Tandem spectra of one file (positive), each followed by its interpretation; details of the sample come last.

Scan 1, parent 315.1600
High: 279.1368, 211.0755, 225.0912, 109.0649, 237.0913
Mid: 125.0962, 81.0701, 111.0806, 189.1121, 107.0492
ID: Likely formula C19H22O4 ([M+H]+, ion C19H23O4+). (p = 0.77). Retention time: 186 s.
Annotated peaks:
- 81.0701 = C6H9+
- 107.0492 = C7H7O+
- 109.0649 = C7H9O+
- 111.0806 = C7H11O+
- 189.1121 = C9H17O4+
- 211.0755 = C14H11O2+
- 225.0912 = C15H13O2+
- 237.0913 = C16H13O2+
- 279.1368 = C19H19O2+
Candidates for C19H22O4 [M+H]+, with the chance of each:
- Oc1ccc2cc1Oc1ccc(cc1)CCC(O)CC(O)CC2 (0.16)
- Oc1ccc2cc1-c1cc(ccc1O)CCC(O)CC(O)CC2 (0.06)
- other (0.78)

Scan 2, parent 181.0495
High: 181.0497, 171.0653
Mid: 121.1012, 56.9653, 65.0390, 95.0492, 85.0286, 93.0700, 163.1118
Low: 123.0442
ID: [M+H-H2O]+ of C9H10O5; best candidate, uncertain: Syringic acid, COc1cc(C(=O)O)cc(OC)c1O. (p = 0.55). Retention time: 174 s.
Annotated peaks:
- 65.0390 = C5H5+
- 85.0286 = C4H5O2+
- 93.0700 = C7H9+
- 95.0492 = C6H7O+
- 123.0442 = C7H7O2+
- 181.0497 = C9H9O4+ (precursor)
Candidates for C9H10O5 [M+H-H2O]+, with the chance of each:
- Syringic acid, COc1cc(C(=O)O)cc(OC)c1O (0.55)
- 3-Hydroxy-4,5-dimethoxybenzoic acid, COc1cc(C(=O)O)cc(O)c1OC (0.05)
- other (0.40)

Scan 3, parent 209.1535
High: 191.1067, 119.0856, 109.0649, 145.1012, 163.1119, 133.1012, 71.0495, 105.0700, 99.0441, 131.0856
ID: Likely formula C13H20O2 ([M+H]+, ion C13H21O2+). (p = 0.75). Retention time: 176 s.
Annotated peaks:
- 71.0495 = C4H7O+
- 99.0441 = C5H7O2+
- 105.0700 = C8H9+
- 109.0649 = C7H9O+
- 119.0856 = C9H11+
- 131.0856 = C10H11+
- 145.1012 = C11H13+
- 163.1119 = C11H15O+
Candidates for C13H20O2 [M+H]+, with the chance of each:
- CC(=O)C=CC12OC1(C)CCCC2(C)C (0.04)
- CC(=O)C=CC1C(C)=CC(O)CC1(C)C (0.04)
- CC(=O)C=CC1C(C)=CCC(O)C1(C)C (0.04)
- other (0.88)

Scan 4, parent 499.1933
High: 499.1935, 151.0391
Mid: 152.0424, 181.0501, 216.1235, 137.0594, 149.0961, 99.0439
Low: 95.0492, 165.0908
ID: Unassigned. Retention time: 178 s.

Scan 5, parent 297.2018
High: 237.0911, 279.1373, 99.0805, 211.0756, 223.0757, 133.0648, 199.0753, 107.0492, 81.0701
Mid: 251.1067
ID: By mass alone: 81.0701 C6H9+. Retention time: 176 s.

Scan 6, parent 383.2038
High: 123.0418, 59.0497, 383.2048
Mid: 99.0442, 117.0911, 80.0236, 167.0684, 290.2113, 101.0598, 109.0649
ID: Likely formula C18H32O7 ([M+Na]+, ion C18H32NaO7+). Another ion of the same compound would help confirm this. (p = 0.81). Retention time: 193 s.
Annotated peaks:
- 59.0497 = C3H7O+
- 99.0442 = C5H7O2+
- 101.0598 = C5H9O2+
- 109.0649 = C7H9O+
- 117.0911 = C6H13O2+
- 123.0418 = C5H8NaO2+
- 167.0684 = C7H12NaO3+
- 383.2048 = C18H32NaO7+ (precursor)

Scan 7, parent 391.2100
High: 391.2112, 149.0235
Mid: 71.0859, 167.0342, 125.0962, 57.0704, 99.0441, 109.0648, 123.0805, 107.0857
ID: Best ion formula, uncertain: C20H32NaO6+. (p = 0.67). Retention time: 189 s.
Annotated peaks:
- 57.0704 = C4H9+
- 71.0859 = C5H11+
- 99.0441 = C5H7O2+
- 107.0857 = C8H11+
- 109.0648 = C7H9O+
- 149.0235 = C8H5O3+
- 167.0342 = C8H7O4+
- 391.2112 = C20H32NaO6+ (precursor)

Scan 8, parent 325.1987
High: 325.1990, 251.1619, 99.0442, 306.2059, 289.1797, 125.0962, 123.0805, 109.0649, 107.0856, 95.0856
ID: Best ion formula, uncertain: C18H29O5+. This scan alone may not settle the call. (p = 0.82). Retention time: 188 s.
Annotated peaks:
- 95.0856 = C7H11+
- 99.0442 = C5H7O2+
- 107.0856 = C8H11+
- 109.0649 = C7H9O+
- 289.1797 = C18H25O3+
- 325.1990 = C18H29O5+ (precursor)

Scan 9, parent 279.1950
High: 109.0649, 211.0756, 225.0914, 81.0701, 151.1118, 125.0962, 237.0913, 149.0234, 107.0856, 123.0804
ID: Likely formula C17H26O3 ([M+H]+, ion C17H27O3+). (p = 0.76). Retention time: 188 s.
Annotated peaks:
- 81.0701 = C6H9+
- 107.0856 = C8H11+
- 109.0649 = C7H9O+
- 151.1118 = C10H15O+

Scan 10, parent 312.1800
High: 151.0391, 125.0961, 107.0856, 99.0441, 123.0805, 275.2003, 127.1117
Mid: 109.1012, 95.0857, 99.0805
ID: Best ion formula, uncertain: C16H26NO5+. This scan alone may not settle the call. (p = 0.81). Retention time: 188 s.
Annotated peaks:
- 95.0857 = C7H11+
- 99.0441 = C5H7O2+
- 99.0805 = C6H11O+
- 107.0856 = C8H11+
- 109.1012 = C8H13+
- 127.1117 = C8H15O+
- 151.0391 = C8H7O3+

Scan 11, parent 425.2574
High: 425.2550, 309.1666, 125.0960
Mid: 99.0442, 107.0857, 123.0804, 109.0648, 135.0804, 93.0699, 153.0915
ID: By mass alone: 107.0857 C8H11+, 93.0699 C7H9+. Retention time: 185 s.

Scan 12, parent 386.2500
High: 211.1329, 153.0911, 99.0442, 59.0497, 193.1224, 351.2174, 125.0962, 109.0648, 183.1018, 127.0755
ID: Best ion formula, uncertain: C18H37NNaO6+. Another ion of the same compound would help confirm this. (p = 0.59). Retention time: 194 s.
Annotated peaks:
- 59.0497 = C3H7O+
- 99.0442 = C5H7O2+
- 109.0648 = C7H9O+
- 127.0755 = C7H11O2+
- 153.0911 = C9H13O2+
- 183.1018 = C10H15O3+
- 193.1224 = C12H17O2+
- 211.1329 = C12H19O3+

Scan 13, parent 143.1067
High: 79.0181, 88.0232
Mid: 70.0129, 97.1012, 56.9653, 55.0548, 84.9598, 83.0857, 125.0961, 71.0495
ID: Likely formula C8H14O2 ([M+H]+, ion C8H15O2+). Some main peaks are unassigned, so the spectrum may be mixed. Retention time: 185 s.

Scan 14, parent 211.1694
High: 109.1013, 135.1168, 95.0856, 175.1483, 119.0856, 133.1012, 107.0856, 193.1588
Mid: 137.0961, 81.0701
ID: Likely formula C13H22O2 ([M+H]+, ion C13H23O2+). (p = 0.83). Retention time: 192 s.
Annotated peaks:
- 81.0701 = C6H9+
- 95.0856 = C7H11+
- 107.0856 = C8H11+
- 109.1013 = C8H13+
- 137.0961 = C9H13O+
- 175.1483 = C13H19+
- 193.1588 = C13H21O+

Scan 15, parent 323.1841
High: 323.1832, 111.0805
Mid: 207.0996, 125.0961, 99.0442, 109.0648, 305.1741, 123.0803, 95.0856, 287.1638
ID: The ion is C18H27O5+. This scan alone may not settle the call. (p = 0.92). Retention time: 178 s.
Annotated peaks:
- 95.0856 = C7H11+
- 99.0442 = C5H7O2+
- 109.0648 = C7H9O+
- 111.0805 = C7H11O+
- 287.1638 = C18H23O3+
- 305.1741 = C18H25O4+
- 323.1832 = C18H27O5+ (precursor)

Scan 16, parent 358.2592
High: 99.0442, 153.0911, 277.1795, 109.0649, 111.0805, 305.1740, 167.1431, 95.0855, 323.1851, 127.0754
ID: Best ion formula, uncertain: C19H36NO5+. (p = 0.84). Retention time: 179 s.
Annotated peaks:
- 95.0855 = C7H11+
- 99.0442 = C5H7O2+
- 109.0649 = C7H9O+
- 111.0805 = C7H11O+
- 127.0754 = C7H11O2+
- 153.0911 = C9H13O2+
- 167.1431 = C11H19O+
- 277.1795 = C17H25O3+

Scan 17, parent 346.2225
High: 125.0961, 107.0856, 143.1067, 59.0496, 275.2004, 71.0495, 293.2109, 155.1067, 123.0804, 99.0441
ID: Likely formula C17H28O6 ([M+NH4]+, ion C17H32NO6+). (p = 0.85). Retention time: 182 s.
Annotated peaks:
- 59.0496 = C3H7O+
- 71.0495 = C4H7O+
- 99.0441 = C5H7O2+
- 107.0856 = C8H11+
- 143.1067 = C8H15O2+
- 155.1067 = C9H15O2+

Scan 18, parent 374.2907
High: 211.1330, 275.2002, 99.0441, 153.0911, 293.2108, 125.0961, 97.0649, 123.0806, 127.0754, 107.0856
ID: Ranked ion formulas (unconfirmed): C20H40NO5+ (93% of fragment height). If C20H40NO5+: fragments: 293.2108 C18H29O3+, 275.2002 C18H27O2+, 153.0911 C9H13O2+, 127.0754 C7H11O2+, 107.0856 C8H11+, 99.0441 C5H7O2+, 97.0649 C6H9O+. Retention time: 179 s.

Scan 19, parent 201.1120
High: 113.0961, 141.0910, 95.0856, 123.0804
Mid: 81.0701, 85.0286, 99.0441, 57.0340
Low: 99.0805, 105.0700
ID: Likely formula C10H16O4 ([M+H]+, ion C10H17O4+). (p = 0.87). Retention time: 183 s.
Annotated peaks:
- 57.0340 = C3H5O+
- 81.0701 = C6H9+
- 85.0286 = C4H5O2+
- 95.0856 = C7H11+
- 99.0441 = C5H7O2+
- 99.0805 = C6H11O+
- 113.0961 = C7H13O+
- 141.0910 = C8H13O2+

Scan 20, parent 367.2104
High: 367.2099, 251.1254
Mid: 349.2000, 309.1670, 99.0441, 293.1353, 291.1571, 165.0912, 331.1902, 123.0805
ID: Probably not a sample metabolite as such: magnesium adduct ion, MgC16H36O5Cl+. (p = 0.67). Retention time: 181 s.

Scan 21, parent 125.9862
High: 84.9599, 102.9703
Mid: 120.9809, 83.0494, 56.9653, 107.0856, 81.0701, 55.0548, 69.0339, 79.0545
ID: Unassigned. Retention time: 174 s.

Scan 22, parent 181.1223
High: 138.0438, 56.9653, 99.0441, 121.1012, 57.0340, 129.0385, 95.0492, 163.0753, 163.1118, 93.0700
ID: The ion is C11H17O2+. (p = 1.00). Retention time: 184 s.
Annotated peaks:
- 57.0340 = C3H5O+
- 93.0700 = C7H9+
- 95.0492 = C6H7O+
- 99.0441 = C5H7O2+
- 163.1118 = C11H15O+
Candidates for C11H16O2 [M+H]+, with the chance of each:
- Dihydroactinidiolide, CC1(C)CCCC2(C)OC(=O)C=C12 (0.18)
- 8a-methyl-3,4,4a,5,7,8-hexahydro-2H-naphthalene-1,6-dione, CC12CCC(=O)CC1CCCC2=O (0.04)
- other (0.78)

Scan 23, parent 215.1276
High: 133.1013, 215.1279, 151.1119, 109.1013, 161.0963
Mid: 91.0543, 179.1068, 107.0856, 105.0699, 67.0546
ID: A weak lead: FA 11:2;O2, C11H18O4, [M+H]+. (p = 0.60). Retention time: 185 s.
Annotated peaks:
- 67.0546 = C5H7+
- 91.0543 = C7H7+
- 105.0699 = C8H9+
- 107.0856 = C8H11+
- 109.1013 = C8H13+
- 151.1119 = C10H15O+
- 161.0963 = C11H13O+
- 179.1068 = C11H15O2+
- 215.1279 = C11H19O4+ (precursor)

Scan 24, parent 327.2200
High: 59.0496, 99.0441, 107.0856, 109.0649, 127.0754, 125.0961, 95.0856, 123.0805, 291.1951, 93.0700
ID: By mass alone: 107.0856 C8H11+, 95.0856 C7H11+, 93.0700 C7H9+, 59.0496 C3H7O+. Retention time: 182 s.

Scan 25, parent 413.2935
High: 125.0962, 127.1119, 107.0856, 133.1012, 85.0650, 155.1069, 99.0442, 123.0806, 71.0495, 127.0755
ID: By mass alone: 107.0856 C8H11+, 71.0495 C4H7O+. Retention time: 185 s.

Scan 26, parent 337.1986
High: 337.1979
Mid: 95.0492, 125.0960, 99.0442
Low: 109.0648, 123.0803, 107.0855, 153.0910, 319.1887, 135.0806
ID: Neutral losses: H2O to 319.1887. Ranked ion formulas (unconfirmed): C19H29O5+ (100% of fragment height). If C19H29O5+: fragment formulas: 319.1887 C19H27O4+, 153.0910 C9H13O2+, 109.0648 C7H9O+, 107.0855 C8H11+, 99.0442 C5H7O2+, 95.0492 C6H7O+. Retention time: 176 s.

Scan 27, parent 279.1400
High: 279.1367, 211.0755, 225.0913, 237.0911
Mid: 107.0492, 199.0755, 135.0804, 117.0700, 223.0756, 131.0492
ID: Likely formula C19H18O2 ([M+H]+, ion C19H19O2+). (p = 0.88). Retention time: 184 s.
Annotated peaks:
- 107.0492 = C7H7O+
- 117.0700 = C9H9+
- 131.0492 = C9H7O+
- 199.0755 = C13H11O2+
- 211.0755 = C14H11O2+
- 223.0756 = C15H11O2+
- 225.0913 = C15H13O2+
- 237.0911 = C16H13O2+
- 279.1367 = C19H19O2+ (precursor)
Candidates, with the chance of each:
- Oc1ccc2cc1Oc1ccc(cc1)CCC=CC=CC2 as [M+H]+ (0.30)
- Oc1ccc2cc1Oc1ccc(cc1)CCC=CC(O)CC2 as [M+H-H2O]+ (0.05)
- other (0.65)

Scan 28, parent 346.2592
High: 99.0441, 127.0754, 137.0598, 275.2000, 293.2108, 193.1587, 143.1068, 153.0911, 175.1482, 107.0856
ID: Likely formula C18H32O5 ([M+NH4]+, ion C18H36NO5+). (p = 0.88). Retention time: 175 s.
Annotated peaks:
- 99.0441 = C5H7O2+
- 107.0856 = C8H11+
- 127.0754 = C7H11O2+
- 137.0598 = C8H9O2+
- 143.1068 = C8H15O2+
- 153.0911 = C9H13O2+
- 175.1482 = C13H19+
- 275.2000 = C18H27O2+
- 293.2108 = C18H29O3+

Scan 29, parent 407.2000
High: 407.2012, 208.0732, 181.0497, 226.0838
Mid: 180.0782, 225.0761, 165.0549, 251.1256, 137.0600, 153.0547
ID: Unknown. Retention time: 188 s.

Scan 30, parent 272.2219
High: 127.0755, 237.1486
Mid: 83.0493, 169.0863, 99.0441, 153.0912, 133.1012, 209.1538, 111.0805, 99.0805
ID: Likely formula C15H26O3 ([M+NH4]+, ion C15H30NO3+). (p = 0.81). Retention time: 190 s.
Annotated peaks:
- 83.0493 = C5H7O+
- 99.0441 = C5H7O2+
- 99.0805 = C6H11O+
- 111.0805 = C7H11O+
- 127.0755 = C7H11O2+
- 209.1538 = C13H21O2+

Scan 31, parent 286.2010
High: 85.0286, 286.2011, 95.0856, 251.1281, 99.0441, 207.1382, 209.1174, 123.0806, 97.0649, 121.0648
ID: Best ion formula, uncertain: C15H28NO4+. (p = 0.83). Retention time: 177 s.
Annotated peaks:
- 85.0286 = C4H5O2+
- 95.0856 = C7H11+
- 97.0649 = C6H9O+
- 99.0441 = C5H7O2+
- 121.0648 = C8H9O+
- 207.1382 = C13H19O2+
- 209.1174 = C12H17O3+
- 286.2011 = C15H28NO4+ (precursor)

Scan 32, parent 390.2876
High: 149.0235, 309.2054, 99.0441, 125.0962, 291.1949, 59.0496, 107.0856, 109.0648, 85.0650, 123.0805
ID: Best ion formula, uncertain: C20H40NO6+. This scan alone may not settle the call. (p = 0.85). Retention time: 177 s.
Annotated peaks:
- 59.0496 = C3H7O+
- 85.0650 = C5H9O+
- 99.0441 = C5H7O2+
- 107.0856 = C8H11+
- 109.0648 = C7H9O+
- 149.0235 = C8H5O3+
- 291.1949 = C18H27O3+
- 309.2054 = C18H29O4+

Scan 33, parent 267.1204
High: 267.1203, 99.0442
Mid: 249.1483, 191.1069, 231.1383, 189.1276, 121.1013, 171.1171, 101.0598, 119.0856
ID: Likely formula C12H20O5 ([M+Na]+, ion C12H20NaO5+). (p = 0.86). Retention time: 182 s.
Annotated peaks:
- 99.0442 = C5H7O2+
- 101.0598 = C5H9O2+
- 119.0856 = C9H11+
- 191.1069 = C12H15O2+
- 267.1203 = C12H20NaO5+ (precursor)

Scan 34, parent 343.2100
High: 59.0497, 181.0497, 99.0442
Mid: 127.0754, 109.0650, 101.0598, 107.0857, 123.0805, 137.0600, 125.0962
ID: Likely formula C18H30O6 ([M+H]+, ion C18H31O6+). (p = 0.81). Retention time: 189 s.
Annotated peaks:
- 59.0497 = C3H7O+
- 99.0442 = C5H7O2+
- 101.0598 = C5H9O2+
- 107.0857 = C8H11+
- 109.0650 = C7H9O+
- 127.0754 = C7H11O2+
- 137.0600 = C8H9O2+
- 181.0497 = C9H9O4+

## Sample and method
Species: Homo sapiens
MS platform: Q Exactive
Study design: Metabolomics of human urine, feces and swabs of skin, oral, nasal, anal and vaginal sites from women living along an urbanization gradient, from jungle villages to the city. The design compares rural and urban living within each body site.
Method: C18 positive ESI, Q Exactive
Material: oral cavity
Clinical group: healthy
Extract: ethanol-water (9:1)
Study: Amerindians UrbanizationGradient
